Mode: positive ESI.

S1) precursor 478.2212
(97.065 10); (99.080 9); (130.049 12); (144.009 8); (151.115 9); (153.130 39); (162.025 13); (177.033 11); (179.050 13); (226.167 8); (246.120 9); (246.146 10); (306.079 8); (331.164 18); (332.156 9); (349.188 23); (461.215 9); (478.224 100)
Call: No confident formula. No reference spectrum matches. Retention time: 124 s.

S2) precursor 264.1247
(100.078 12); (113.061 61) [C6H9O2+ loss of C8H9NO2]; (120.054 5); (123.045 16) [C7H7O2+ loss of C7H11NO2]; (128.063 5); (148.113 8) [C10H14N+ loss of C4H4O4]; (149.010 8); (165.053 6); (176.110 49); (197.096 6); (200.103 6); (218.118 15) [C13H16NO2+ loss of CH2O2]; (220.134 6) [C13H18NO2+ loss of CO2]; (222.118 7); (232.059 5); (241.103 6); (245.123 6); (264.126 100) [precursor]
Call: Tentative composition C14H18NO4+. Retention time: 128 s.

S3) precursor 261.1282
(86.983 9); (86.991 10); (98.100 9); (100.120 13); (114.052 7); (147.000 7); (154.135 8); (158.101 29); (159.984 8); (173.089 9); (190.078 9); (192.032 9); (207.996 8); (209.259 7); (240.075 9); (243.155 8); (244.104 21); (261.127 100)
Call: Tentative composition C11H21N2O3S+. A better scan would help confirm this. Retention time: 133 s.

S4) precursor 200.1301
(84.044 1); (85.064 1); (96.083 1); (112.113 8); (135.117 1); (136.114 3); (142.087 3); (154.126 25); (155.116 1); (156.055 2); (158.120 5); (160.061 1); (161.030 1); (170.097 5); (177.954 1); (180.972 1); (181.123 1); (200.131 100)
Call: Ion C10H18NO3+, likely [M+H]+ of C10H17NO3; structure open. Retention time: 134 s.

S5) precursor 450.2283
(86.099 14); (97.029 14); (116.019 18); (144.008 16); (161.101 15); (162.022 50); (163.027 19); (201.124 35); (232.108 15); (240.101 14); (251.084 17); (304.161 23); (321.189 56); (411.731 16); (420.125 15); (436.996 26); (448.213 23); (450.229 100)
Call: Precursor loses C5H7NO3 to 321.189. No confident formula. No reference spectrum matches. Retention time: 135 s.

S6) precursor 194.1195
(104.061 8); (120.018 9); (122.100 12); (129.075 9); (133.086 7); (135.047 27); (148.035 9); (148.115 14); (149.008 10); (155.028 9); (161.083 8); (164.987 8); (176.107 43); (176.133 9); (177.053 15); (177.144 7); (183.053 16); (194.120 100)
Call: Tentative composition C11H16NO2+. Retention time: 139 s.

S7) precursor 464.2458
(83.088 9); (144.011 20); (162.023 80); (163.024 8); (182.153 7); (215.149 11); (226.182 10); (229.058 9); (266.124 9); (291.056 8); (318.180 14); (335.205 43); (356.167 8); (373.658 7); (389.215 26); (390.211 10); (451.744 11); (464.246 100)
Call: Precursor loses C2H5NO2 to 389.215, C5H7NO3 to 335.205. No confident formula. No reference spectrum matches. Retention time: 144 s.

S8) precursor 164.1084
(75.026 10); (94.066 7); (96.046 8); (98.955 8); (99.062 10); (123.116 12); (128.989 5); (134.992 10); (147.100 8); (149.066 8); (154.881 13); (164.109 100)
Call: Tentative composition C10H14NO+. A better scan would help confirm this. Retention time: 151 s.

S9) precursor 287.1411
(100.077 12) [C5H10NO+ loss of C11H9NO2]; (112.077 12) [C6H10NO+ loss of C10H9NO2]; (118.065 19) [C8H8N+ loss of C8H11NO3]; (130.067 18) [C9H8N+ loss of C7H11NO3]; (130.093 8); (143.071 10) [C7H11O3+ loss of C9H8N2]; (144.075 13); (146.062 20) [C9H8NO+ loss of C7H11NO2]; (156.068 21) [C7H10NO3+ loss of C9H9N]; (158.082 27) [C7H12NO3+ loss of C9H7N]; (170.063 11) [C11H8NO+ loss of C5H11NO2]; (176.035 9) [C9H6NO3+ loss of C7H13N]; (188.072 92) [C11H10NO2+ loss of C5H9NO]; (207.058 9) [C13H7N2O+ loss of C3H12O2]; (214.132 11); (229.104 10); (283.088 9); (287.141 100) [precursor]
Call: Ion C16H19N2O3+, likely [M+H]+ of C16H18N2O3; structure open. Retention time: 151 s.
Structure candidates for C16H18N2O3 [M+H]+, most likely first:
CC(=O)C=C(C)NC(Cc1c[nH]c2ccccc12)C(=O)O, p=0.21
3-(1H-indol-3-yl)-2-(pent-4-enoylamino)propanoic acid, C=CCCC(=O)NC(Cc1c[nH]c2ccccc12)C(=O)O, p=0.20
something else, p=0.59

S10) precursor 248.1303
(91.055 2) [C7H7+ loss of C7H11NO3]; (97.066 2) [C6H9O+ loss of C8H9NO2]; (120.081 4) [C8H10N+ loss of C6H8O3]; (131.052 3); (142.084 2); (143.093 3); (144.079 3); (148.176 2); (149.063 2); (160.113 28) [C11H14N+ loss of C3H4O3]; (161.121 3); (184.105 2); (194.021 3); (202.122 28) [C13H16NO+ loss of CH2O2]; (203.127 3); (206.119 11) [C12H16NO2+ loss of C2H2O]; (224.157 2); (248.129 100) [precursor]
Call: Tentative composition C14H18NO3+. Retention time: 151 s.
Structure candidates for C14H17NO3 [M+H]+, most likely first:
2-(4-oxopent-2-en-2-ylamino)-3-phenylpropanoic acid, CC(=O)C=C(C)NC(Cc1ccccc1)C(=O)O, p=0.10
something else, p=0.90

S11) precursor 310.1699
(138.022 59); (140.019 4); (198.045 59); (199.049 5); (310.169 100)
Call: Formula candidates: C13H28NO5S+, score 0.47. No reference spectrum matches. Retention time: 152 s.

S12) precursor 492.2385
(105.003 3) [C3H5O2S+]; (113.134 4) [C8H17+]; (130.032 5) [C5H8NOS+]; (144.014 5) [CH6NO7+]; (148.044 10) [C5H10NO2S+]; (162.023 5) [C5H8NO3S+]; (216.036 12) [C8H10NO4S+]; (217.126 5); (234.043 13); (260.172 9) [C13H26NO2S+]; (305.080 5) [C11H17N2O6S+ loss of C10H21NO2]; (346.168 6); (363.196 62) [C16H31N2O5S+ loss of C5H7NO3]; (364.202 12); (417.210 17) [C19H33N2O6S+ loss of C2H5NO2]; (418.204 4) [C18H32N3O6S+ loss of C3H6O2]; (419.212 3); (492.238 100) [precursor]
Call: Ion C21H38N3O8S+, likely [M+H]+ of C21H37N3O8S; structure open. A better scan would help confirm this. Retention time: 159 s.

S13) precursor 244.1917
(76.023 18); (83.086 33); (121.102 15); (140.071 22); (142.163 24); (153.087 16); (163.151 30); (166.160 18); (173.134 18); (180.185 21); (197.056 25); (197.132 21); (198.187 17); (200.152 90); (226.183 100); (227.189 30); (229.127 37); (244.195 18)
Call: Ion formula C13H26NO3+; adduct and structure open. Retention time: 159 s.

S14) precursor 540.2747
(179.042 7); (179.061 5) [C12H7N2+]; (190.774 6); (217.164 10) [C12H25OS+]; (233.061 6); (233.191 100) [C16H25O+]; (234.198 7) [C14H24N3+]; (246.974 5); (308.095 58); (309.115 8); (310.091 8); (391.229 8); (466.982 5); (485.034 5); (495.472 5); (507.489 6); (519.008 5); (526.243 6)
Call: Tentative composition C26H42N3O7S+. A better scan would help confirm this. Retention time: 162 s.

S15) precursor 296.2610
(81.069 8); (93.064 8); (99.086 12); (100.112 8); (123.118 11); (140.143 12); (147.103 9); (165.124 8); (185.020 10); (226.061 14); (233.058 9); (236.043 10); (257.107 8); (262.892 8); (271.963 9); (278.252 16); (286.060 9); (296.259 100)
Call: Tentative composition C18H34NO2+. Retention time: 163 s.

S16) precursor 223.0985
(103.030 5); (113.955 6); (149.025 100) [C8H5O3+ loss of C4H10O]; (150.024 8); (160.994 4); (163.109 6); (164.981 5); (176.982 12); (194.014 8); (201.172 4)
Call: Ion C12H15O4+, likely [M+H]+ of C12H14O4; structure open. Retention time: 167 s.
Structure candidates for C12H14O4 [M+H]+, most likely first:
Monobutyl phthalate, CCCCOC(=O)c1ccccc1C(=O)O, p=0.39
Diethyl phthalate, CCOC(=O)c1ccccc1C(=O)OCC, p=0.19
something else, p=0.42

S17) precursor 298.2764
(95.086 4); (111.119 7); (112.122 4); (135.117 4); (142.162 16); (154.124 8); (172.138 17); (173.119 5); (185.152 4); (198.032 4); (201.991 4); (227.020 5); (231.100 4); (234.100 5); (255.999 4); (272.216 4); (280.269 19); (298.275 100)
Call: Tentative composition C18H36NO2+. Retention time: 169 s.

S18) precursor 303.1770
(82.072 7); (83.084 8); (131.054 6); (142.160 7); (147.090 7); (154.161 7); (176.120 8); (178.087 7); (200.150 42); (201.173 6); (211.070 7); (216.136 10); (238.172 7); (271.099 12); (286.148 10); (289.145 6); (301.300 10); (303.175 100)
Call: By mass alone: 154.161 C10H20N+, 142.160 C9H20N+, 83.084 C6H11+. No confident formula. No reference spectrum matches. Retention time: 178 s.

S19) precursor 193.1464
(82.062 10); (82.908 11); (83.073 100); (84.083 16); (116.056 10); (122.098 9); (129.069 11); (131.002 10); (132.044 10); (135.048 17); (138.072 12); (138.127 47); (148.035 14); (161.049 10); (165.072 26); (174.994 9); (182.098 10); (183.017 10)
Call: By mass alone: 122.098 C8H12N+, 84.083 C5H10N+. No confident formula. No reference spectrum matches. Retention time: 183 s.

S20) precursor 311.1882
(105.010 10); (141.972 10); (153.056 11) [C8H9O3+ loss of C9H18O2]; (160.140 10); (181.050 18) [C9H9O4+ loss of C8H18O]; (198.221 10); (209.118 100) [C12H17O3+ loss of C5H10O2]; (210.127 29); (237.118 59); (239.131 11) [C13H19O4+ loss of C4H8O]; (242.124 10); (242.763 13); (255.125 32) [C13H19O5+ loss of C4H8]; (256.131 11); (257.055 12); (293.179 22) [C17H25O4+ loss of H2O]; (309.132 22); (311.188 77) [precursor]
Call: Ion C17H27O5+, likely [M+H]+ of C17H26O5; structure open. A better scan would help confirm this. Retention time: 187 s.

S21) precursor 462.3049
(88.040 10) [C3H6NO2+]; (104.106 7) [C5H14NO+]; (119.088 5) [C6H15S+]; (133.102 8) [C10H13+]; (184.080 6) [C9H14NOS+]; (185.135 7) [C14H17+]; (190.090 27) [C8H16NO2S+]; (213.163 14) [C16H21+]; (244.265 14) [C15H34NO+]; (253.194 6) [C19H25+]; (287.110 5); (317.165 5); (323.272 8) [C24H35+ loss of C3H9NO3S]; (332.183 5); (427.270 10) [C27H39O2S+ loss of H2O + NH3]; (444.292 30) [C27H42NO2S+ loss of H2O]; (445.295 7); (462.306 100) [precursor]
Call: Tentative composition C27H44NO3S+. Retention time: 189 s.
Structure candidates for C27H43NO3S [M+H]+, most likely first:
CC(=O)C1CCC2C3CCC4CC(O)C(N5CCSC(C)(C)C5)CC4(C)C3C(=O)CC12C, p=0.31
something else, p=0.69

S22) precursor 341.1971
(83.048 9); (101.063 27); (108.039 8); (149.062 41) [C9H9O2+ loss of C9H20O4]; (160.047 8); (163.113 55) [C11H15O+ loss of C7H14O5]; (205.123 13) [C13H17O2+ loss of C5H12O4]; (227.121 11); (255.975 10); (267.122 100) [C14H19O5+ loss of C4H10O]; (268.129 17); (284.082 9); (285.129 43); (301.084 14); (319.024 8); (323.185 35) [C18H27O5+ loss of H2O]; (325.270 8); (339.249 11)
Call: Ion C18H29O6+, likely [M+H]+ of C18H28O6; structure open. A better scan would help confirm this. Retention time: 192 s.
Structure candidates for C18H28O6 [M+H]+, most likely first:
CC(C)(C)c1cc(CCC(=O)OCC(CO)(CO)CO)ccc1O (in silico), p=0.19
something else, p=0.81

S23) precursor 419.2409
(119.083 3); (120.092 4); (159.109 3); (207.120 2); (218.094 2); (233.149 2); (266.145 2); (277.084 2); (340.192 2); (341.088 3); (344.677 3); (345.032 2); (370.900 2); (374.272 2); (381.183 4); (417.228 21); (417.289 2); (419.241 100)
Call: Ion formula C22H36NaO6+; adduct and structure open. Another ion of the same compound would help confirm this. Retention time: 192 s.

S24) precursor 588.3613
(181.065 15) [C13H9O+]; (216.102 32) [C13H14NO2+]; (217.087 23) [C13H13O3+]; (234.110 42) [C8H16N3O5+]; (255.097 13); (268.228 35) [C16H30NO2+]; (286.113 18); (293.193 20) [C21H25O+]; (304.111 23); (321.149 34); (354.275 37); (465.308 25); (483.319 51) [C24H43N4O6+ loss of C3H7NO3]; (553.324 25) [C27H45N4O8+ loss of H2O + NH3]; (554.323 15) [C26H44N5O8+ loss of CH6O]; (570.339 30); (571.358 19); (588.357 100) [precursor]
Call: Ion C27H50N5O9+, likely [M+H]+ of C27H49N5O9; structure open. Class: Polypeptides. A better scan would help confirm this. Retention time: 195 s.

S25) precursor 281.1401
(81.031 7); (85.032 8); (85.062 11); (91.028 8); (91.042 11); (91.058 10); (103.042 8); (107.085 13) [C8H11+ loss of C7H10O5]; (108.090 9); (119.082 7); (129.064 12); (135.082 100) [C9H11O+ loss of C6H10O4]; (136.090 11); (214.057 10); (235.073 11); (244.946 8); (279.226 7); (281.140 18) [precursor]
Call: Ion formula C15H21O5+; adduct and structure open. A better scan would help confirm this. Retention time: 202 s.
Structure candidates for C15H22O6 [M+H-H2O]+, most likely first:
Cc1ccc(C2OC(CO)C(O)C(C(O)CO)O2)cc1C, p=0.09
Cc1ccc(C2OCC(O)C(C(O)C(O)CO)O2)cc1C, p=0.05
something else, p=0.86

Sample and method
Species: Mus musculus
Instrument: maXis
Treatment: poly I:C, no Streptococcus
Material: fetal brain
Study: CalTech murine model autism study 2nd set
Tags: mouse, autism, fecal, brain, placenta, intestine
